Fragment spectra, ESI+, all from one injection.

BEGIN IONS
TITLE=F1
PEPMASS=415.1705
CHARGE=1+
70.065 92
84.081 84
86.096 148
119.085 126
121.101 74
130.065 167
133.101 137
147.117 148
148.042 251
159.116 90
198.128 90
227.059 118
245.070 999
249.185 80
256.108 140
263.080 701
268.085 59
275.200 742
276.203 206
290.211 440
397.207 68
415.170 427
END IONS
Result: Small ions: 159.116 C12H15+, 147.117 C11H15+, 133.101 C10H13+, 130.065 C9H8N+, 121.101 C9H13+, 119.085 C9H11+, 86.096 C5H12N+, 84.081 C5H10N+, 70.065 C4H8N+. Commonly read as 130.065 (indole methylene), though other structures fit. No formula scored well. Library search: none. Eluted at 234 s.

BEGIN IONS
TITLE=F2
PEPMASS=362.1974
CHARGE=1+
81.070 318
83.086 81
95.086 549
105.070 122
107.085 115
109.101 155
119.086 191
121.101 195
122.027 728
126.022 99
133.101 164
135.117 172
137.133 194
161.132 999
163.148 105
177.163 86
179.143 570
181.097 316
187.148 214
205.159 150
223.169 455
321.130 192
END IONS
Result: Tentative composition C17H32NO5S+. This scan alone may not settle the call. Confidence 0.68. Eluted at 230 s.
Peak assignments: 81.070 = C6H9+; 83.086 = C6H11+; 95.086 = C7H11+; 105.070 = C8H9+; 107.085 = C8H11+; 109.101 = C8H13+; 119.086 = C9H11+; 121.101 = C9H13+; 122.027 = C3H8NO2S+; 126.022 = C2H8NO3S+; 133.101 = C10H13+; 135.117 = C10H15+; 137.133 = C10H17+; 161.132 = C12H17+; 163.148 = C12H19+; 177.163 = C13H21+; 179.143 = C12H19O+; 187.148 = C14H19+; 205.159 = C14H21O+; 223.169 = C14H23O2+

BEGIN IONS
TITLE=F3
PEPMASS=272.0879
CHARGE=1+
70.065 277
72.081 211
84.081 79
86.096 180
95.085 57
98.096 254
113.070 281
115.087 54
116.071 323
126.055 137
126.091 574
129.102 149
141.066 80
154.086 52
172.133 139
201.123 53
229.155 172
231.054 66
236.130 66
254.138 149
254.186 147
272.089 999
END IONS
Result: Tentative composition C13H15NNaO4+. Confidence 0.53. Eluted at 200 s.
Peak assignments: 70.065 = C4H8N+; 72.081 = C4H10N+; 84.081 = C5H10N+; 86.096 = C5H12N+; 95.085 = C7H11+; 98.096 = C6H12N+; 116.071 = C5H10NO2+; 126.055 = C6H8NO2+; 126.091 = C7H12NO+; 154.086 = C8H12NO2+; 272.089 = C13H15NNaO4+ (precursor)

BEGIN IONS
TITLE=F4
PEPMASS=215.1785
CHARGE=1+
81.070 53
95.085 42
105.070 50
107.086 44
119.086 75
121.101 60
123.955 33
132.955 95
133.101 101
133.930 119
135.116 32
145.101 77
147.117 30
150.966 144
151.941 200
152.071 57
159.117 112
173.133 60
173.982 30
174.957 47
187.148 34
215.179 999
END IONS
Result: Composition C16H23+; not identified further. This scan alone may not settle the call. Confidence 0.98. Eluted at 346 s.
Peak assignments: 81.070 = C6H9+; 95.085 = C7H11+; 105.070 = C8H9+; 107.086 = C8H11+; 119.086 = C9H11+; 121.101 = C9H13+; 133.101 = C10H13+; 135.116 = C10H15+; 145.101 = C11H13+; 147.117 = C11H15+; 159.117 = C12H15+; 173.133 = C13H17+; 187.148 = C14H19+; 215.179 = C16H23+ (precursor)

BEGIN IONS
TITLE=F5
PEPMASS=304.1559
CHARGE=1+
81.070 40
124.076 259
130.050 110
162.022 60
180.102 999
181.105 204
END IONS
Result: Ranked ion formulas (unconfirmed): C14H26NO4S+ (96% of fragment height). Top candidate: [M+H]+ of C14H25NO4S. Under C14H26NO4S+: peaks explained: 180.102 C10H14NO2+, 162.022 C5H8NO3S+, 130.050 C5H8NO3+, 124.076 C7H10NO+, 81.070 C6H9+. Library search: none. Eluted at 242 s.

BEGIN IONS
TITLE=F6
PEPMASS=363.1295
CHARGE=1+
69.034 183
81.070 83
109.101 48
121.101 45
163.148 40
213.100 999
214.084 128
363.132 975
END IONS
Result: Tentative composition C19H20N2NaO4+. Confidence 0.51. Eluted at 263 s.
Peak assignments: 69.034 = C4H5O+; 81.070 = C6H9+; 109.101 = C8H13+; 121.101 = C9H13+; 213.100 = C11H14N2NaO+; 214.084 = C11H13NNaO2+; 363.132 = C19H20N2NaO4+ (precursor)

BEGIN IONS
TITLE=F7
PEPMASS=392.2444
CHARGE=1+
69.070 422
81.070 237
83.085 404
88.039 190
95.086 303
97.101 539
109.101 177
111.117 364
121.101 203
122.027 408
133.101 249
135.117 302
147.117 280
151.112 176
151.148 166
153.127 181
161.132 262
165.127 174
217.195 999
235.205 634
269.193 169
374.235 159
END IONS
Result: Precursor loses H2O to 374.235. Ranked ion formulas (unconfirmed): C19H38NO5S+ (100% of fragment height); C22H35ClN3O+ (87% of fragment height). Top candidate: [M+H]+ of C19H37NO5S. Under C19H38NO5S+: main product ions: 374.235 C19H36NO4S+, 269.193 C16H29OS+, 235.205 C16H27O+, 217.195 C16H25+, 165.127 C11H17O+, 161.132 C12H17+, 153.127 C10H17O+, 151.148 C11H19+, 151.112 C10H15O+, 147.117 C11H15+, 135.117 C10H15+, 133.101 C10H13+, 122.027 C3H8NO2S+, 121.101 C9H13+, 111.117 C8H15+, 109.101 C8H13+, 97.101 C7H13+, 95.086 C7H11+, 88.039 C3H6NO2+, 83.085 C6H11+, 81.070 C6H9+, 69.070 C5H9+. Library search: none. Eluted at 284 s.

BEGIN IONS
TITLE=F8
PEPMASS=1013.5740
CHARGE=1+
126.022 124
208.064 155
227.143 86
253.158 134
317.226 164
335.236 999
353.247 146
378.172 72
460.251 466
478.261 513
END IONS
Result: Tentative composition C52H89N2O13S2+. This ion alone may not settle the call. Confidence 0.84. Eluted at 271 s.
Peak assignments: 126.022 = C2H8NO3S+; 208.064 = C7H14NO4S+; 227.143 = C16H19O+; 378.172 = C20H28NO4S+; 460.251 = C26H38NO4S+

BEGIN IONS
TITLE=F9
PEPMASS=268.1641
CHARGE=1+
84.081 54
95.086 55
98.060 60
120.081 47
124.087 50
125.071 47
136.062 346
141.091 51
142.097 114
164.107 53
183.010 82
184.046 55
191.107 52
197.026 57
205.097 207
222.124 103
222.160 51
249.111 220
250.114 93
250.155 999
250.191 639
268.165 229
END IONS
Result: Tentative composition C13H22N3O3+. Confidence 0.85. Eluted at 213 s.
Peak assignments: 84.081 = C5H10N+; 95.086 = C7H11+; 98.060 = C5H8NO+; 120.081 = C8H10N+; 124.087 = C6H10N3+; 125.071 = C6H9N2O+; 141.091 = C8H13O2+; 142.097 = C6H12N3O+; 164.107 = C10H14NO+; 191.107 = C12H15O2+; 205.097 = C11H13N2O2+; 222.124 = C11H16N3O2+; 222.160 = C12H20N3O+; 250.155 = C13H20N3O2+; 268.165 = C13H22N3O3+ (precursor)

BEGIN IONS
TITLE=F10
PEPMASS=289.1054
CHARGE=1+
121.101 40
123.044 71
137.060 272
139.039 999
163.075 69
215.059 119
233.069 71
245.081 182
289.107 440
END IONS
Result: C16H17O5+; most likely C16H16O5 as [M+H]+. No structure assigned. Confidence 0.78. Eluted at 214 s.
Peak assignments: 121.101 = C9H13+; 123.044 = C7H7O2+; 137.060 = C8H9O2+; 139.039 = C7H7O3+; 163.075 = C10H11O2+; 245.081 = C14H13O4+; 289.107 = C16H17O5+ (precursor)

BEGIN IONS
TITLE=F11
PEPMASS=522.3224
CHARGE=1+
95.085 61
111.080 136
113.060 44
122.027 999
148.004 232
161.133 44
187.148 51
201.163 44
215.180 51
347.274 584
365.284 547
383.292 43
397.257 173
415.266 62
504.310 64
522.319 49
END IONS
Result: Tentative composition C29H48NO5S+. Confidence 0.77. Eluted at 319 s.
Peak assignments: 95.085 = C7H11+; 111.080 = C7H11O+; 113.060 = C6H9O2+; 122.027 = C3H8NO2S+; 161.133 = C12H17+; 187.148 = C14H19+; 201.163 = C15H21+; 215.180 = C16H23+; 347.274 = C26H35+; 365.284 = C26H37O+; 397.257 = C26H37OS+; 415.266 = C26H39O2S+; 522.319 = C29H48NO5S+ (precursor)

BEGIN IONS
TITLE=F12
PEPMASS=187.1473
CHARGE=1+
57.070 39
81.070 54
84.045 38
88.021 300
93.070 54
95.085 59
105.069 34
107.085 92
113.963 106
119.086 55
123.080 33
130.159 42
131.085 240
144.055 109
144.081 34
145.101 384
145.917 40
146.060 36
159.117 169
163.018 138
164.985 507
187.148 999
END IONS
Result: Composition C14H19+; not identified further. This scan alone may not settle the call. Eluted at 281 s.

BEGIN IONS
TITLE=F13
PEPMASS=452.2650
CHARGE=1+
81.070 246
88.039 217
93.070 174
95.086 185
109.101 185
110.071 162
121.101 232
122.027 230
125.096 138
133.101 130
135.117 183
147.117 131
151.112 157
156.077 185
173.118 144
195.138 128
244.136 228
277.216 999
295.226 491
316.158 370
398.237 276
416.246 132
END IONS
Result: C21H42NO7S+; most likely C21H41NO7S as [M+H]+. No structure assigned. Confidence 0.76. Eluted at 249 s.
Peak assignments: 81.070 = C6H9+; 88.039 = C3H6NO2+; 93.070 = C7H9+; 95.086 = C7H11+; 109.101 = C8H13+; 121.101 = C9H13+; 122.027 = C3H8NO2S+; 125.096 = C8H13O+; 133.101 = C10H13+; 135.117 = C10H15+; 147.117 = C11H15+; 151.112 = C10H15O+; 173.118 = C9H17O3+; 195.138 = C12H19O2+; 244.136 = C12H22NO2S+; 277.216 = C18H29O2+; 295.226 = C18H31O3+; 398.237 = C21H36NO4S+; 416.246 = C21H38NO5S+

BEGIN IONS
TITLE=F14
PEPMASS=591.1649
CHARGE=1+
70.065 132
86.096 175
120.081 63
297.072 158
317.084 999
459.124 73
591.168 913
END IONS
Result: Small ions: 120.081 C8H10N+, 86.096 C5H12N+, 70.065 C4H8N+. Commonly read as 86.096 (leucine or isoleucine immonium), though other structures fit. No formula scored well. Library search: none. Eluted at 216 s.

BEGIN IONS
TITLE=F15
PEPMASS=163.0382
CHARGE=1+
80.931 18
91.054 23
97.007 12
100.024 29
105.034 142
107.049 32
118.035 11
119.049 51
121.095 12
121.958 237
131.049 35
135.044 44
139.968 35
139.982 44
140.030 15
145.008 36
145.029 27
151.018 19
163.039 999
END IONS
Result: Tentative composition C9H7O3+. Eluted at 222 s.

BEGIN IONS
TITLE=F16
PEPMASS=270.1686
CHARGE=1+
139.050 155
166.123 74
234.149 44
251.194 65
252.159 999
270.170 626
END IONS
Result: C14H24NO4+; most likely C14H23NO4 as [M+H]+. No structure assigned. Confidence 0.85. Eluted at 218 s.
Chance of each structure for C14H23NO4 [M+H]+: 0.28 O=C(O)CCCCCCCC(=O)C=CC=NCCO; 0.05 CCCCCCCC(=O)C1=C(O)C(CCO)NC1=O; 0.67 not listed
Peak assignments: 166.123 = C10H16NO+; 234.149 = C14H20NO2+; 252.159 = C14H22NO3+; 270.170 = C14H24NO4+ (precursor)

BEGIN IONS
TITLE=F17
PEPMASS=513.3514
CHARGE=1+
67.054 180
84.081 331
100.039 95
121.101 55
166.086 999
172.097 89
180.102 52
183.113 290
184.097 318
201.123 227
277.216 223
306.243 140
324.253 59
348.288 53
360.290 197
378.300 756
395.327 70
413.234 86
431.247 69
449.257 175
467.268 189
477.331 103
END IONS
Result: Tentative composition C27H49N2O7+. Confidence 0.80. Eluted at 344 s.
Peak assignments: 67.054 = C5H7+; 84.081 = C5H10N+; 100.039 = C4H6NO2+; 121.101 = C9H13+; 166.086 = C9H12NO2+; 172.097 = C8H14NO3+; 180.102 = C10H14NO2+; 183.113 = C9H15N2O2+; 184.097 = C9H14NO3+; 201.123 = C9H17N2O3+; 277.216 = C18H29O2+; 306.243 = C19H32NO2+; 324.253 = C19H34NO3+; 348.288 = C22H38NO2+; 360.290 = C23H38NO2+; 378.300 = C23H40NO3+; 395.327 = C23H43N2O3+; 477.331 = C27H45N2O5+

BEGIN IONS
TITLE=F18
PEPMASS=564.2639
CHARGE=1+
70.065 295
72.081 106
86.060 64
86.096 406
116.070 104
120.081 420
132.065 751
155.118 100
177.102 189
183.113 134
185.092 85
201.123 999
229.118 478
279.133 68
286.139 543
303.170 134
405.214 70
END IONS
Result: Tentative composition C26H38N5O9+. Confidence 0.80. Eluted at 197 s.
Peak assignments: 70.065 = C4H8N+; 72.081 = C4H10N+; 86.060 = C4H8NO+; 86.096 = C5H12N+; 116.070 = C5H10NO2+; 120.081 = C8H10N+; 132.065 = C5H10NO3+; 155.118 = C8H15N2O+; 177.102 = C10H13N2O+; 183.113 = C9H15N2O2+; 185.092 = C8H13N2O3+; 201.123 = C9H17N2O3+; 229.118 = C10H17N2O4+; 279.133 = C14H19N2O4+; 286.139 = C12H20N3O5+; 303.170 = C17H23N2O3+

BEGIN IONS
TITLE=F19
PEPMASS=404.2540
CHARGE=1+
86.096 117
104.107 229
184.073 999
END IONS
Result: Ranked ion formulas (unconfirmed): C20H39NO5P+ (95% of fragment height). Top candidate: [M+H]+ of C20H38NO5P. Under C20H39NO5P+: main product ions: 184.073 C5H15NO4P+, 104.107 C5H14NO+, 86.096 C5H12N+. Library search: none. Eluted at 294 s.

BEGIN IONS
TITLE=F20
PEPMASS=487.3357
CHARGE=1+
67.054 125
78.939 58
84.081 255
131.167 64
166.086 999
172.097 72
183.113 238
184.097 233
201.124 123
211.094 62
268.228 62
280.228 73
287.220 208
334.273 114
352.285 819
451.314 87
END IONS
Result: Ranked ion formulas (unconfirmed): C25H47N2O7+ (78% of fragment height). Under C25H47N2O7+: fragment formulas: 352.285 C21H38NO3+, 334.273 C21H36NO2+, 280.228 C17H30NO2+, 268.228 C16H30NO2+, 201.124 C9H17N2O3+, 184.097 C9H14NO3+, 183.113 C9H15N2O2+, 172.097 C8H14NO3+, 166.086 C9H12NO2+, 84.081 C5H10N+, 67.054 C5H7+. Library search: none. Eluted at 325 s.

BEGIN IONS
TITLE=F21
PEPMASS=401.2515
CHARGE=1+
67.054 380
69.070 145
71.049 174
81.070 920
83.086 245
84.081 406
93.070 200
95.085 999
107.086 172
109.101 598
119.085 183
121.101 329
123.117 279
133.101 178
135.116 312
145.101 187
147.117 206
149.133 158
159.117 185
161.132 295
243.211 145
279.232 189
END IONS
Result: Small ions: 159.117 C12H15+, 149.133 C11H17+, 147.117 C11H15+, 145.101 C11H13+, 135.116 C10H15+, 133.101 C10H13+, 123.117 C9H15+, 121.101 C9H13+, 119.085 C9H11+, 109.101 C8H13+, 107.086 C8H11+, 95.085 C7H11+, 93.070 C7H9+, 84.081 C5H10N+, 83.086 C6H11+, 81.070 C6H9+, 71.049 C4H7O+, 69.070 C5H9+, 67.054 C5H7+. Commonly read as 84.081 (lysine or pipecolate immonium), though other structures fit. No formula scored well. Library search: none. Eluted at 297 s.

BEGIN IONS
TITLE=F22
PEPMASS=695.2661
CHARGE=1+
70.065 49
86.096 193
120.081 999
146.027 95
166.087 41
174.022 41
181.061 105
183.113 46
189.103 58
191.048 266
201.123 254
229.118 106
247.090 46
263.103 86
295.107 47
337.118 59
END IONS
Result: Small ions: 120.081 C8H10N+, 86.096 C5H12N+. Commonly read as 120.081 (phenylalanine immonium), 86.096 (leucine or isoleucine immonium), though other structures fit. No formula scored well. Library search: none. Eluted at 217 s.

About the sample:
Organism or sample type: Ursus arctos
Instrument: Q Exactive
Study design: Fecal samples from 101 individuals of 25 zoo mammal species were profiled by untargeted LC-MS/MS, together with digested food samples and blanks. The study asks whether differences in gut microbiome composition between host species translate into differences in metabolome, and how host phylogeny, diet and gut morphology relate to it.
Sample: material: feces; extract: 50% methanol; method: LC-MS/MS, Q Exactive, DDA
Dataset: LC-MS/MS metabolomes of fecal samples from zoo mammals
